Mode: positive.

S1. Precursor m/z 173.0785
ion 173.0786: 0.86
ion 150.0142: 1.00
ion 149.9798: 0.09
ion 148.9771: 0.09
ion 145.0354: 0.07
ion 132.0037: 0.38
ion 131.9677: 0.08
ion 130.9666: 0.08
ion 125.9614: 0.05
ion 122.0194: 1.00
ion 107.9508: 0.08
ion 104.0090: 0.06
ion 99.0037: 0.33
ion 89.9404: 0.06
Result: The ion is C6H14NaO4+. This ion alone may not settle the call. Much of the strong signal is not assigned to this ion. RT = 4.0 min

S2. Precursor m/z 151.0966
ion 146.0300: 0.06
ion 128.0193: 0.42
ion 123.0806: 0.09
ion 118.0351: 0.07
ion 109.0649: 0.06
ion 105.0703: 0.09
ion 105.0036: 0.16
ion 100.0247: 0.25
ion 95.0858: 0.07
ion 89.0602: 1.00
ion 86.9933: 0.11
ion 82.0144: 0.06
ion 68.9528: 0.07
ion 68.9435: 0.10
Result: Likely Triethylene glycol, OCCOCCOCCO (C6H14O4, [M+H]+). Class: Organooxygen compounds. RT = 4.0 min.
Possible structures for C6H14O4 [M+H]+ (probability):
- Triethylene glycol, OCCOCCOCCO 0.78
- other 0.22
Annotated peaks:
- m/z 89.0602 C4H9O2+ (piece *CCOCCO)

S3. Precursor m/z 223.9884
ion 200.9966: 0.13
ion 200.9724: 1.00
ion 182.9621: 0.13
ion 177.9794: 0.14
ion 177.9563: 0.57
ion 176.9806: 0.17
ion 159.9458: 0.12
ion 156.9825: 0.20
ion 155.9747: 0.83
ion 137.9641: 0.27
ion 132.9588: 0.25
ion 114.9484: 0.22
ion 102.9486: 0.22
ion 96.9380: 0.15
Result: Reads as inorganic or metal-containing ion. RT = 4.0 min

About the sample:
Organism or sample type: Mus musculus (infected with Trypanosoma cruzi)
Instrument: Q Exactive
Study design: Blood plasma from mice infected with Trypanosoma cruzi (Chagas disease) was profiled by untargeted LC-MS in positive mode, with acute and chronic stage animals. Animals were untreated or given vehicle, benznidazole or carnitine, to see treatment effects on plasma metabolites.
Sample: treatment: vehicle; material: blood plasma; extract: methanol (100%); method: polar C18, positive mode, Q Exactive; health: acute Chagas disease; latitude and longitude as deposited: 35.19 N, 97.44 W
Project: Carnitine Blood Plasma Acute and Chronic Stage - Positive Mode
